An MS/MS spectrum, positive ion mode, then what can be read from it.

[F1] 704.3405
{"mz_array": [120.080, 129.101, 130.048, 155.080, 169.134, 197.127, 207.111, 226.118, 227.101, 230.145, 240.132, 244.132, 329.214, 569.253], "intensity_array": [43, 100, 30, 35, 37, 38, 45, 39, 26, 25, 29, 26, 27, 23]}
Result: Fragments with one fitting formula: 169.134 C9H17N2O+. No formula scored well. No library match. Elutes at 3.9 min.

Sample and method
Organism: Homo sapiens
MS platform: maXis
Study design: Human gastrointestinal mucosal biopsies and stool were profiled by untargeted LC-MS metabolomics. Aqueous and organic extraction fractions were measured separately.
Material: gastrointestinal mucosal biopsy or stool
Method: aqueous extract, maXis
Project: Human dataset
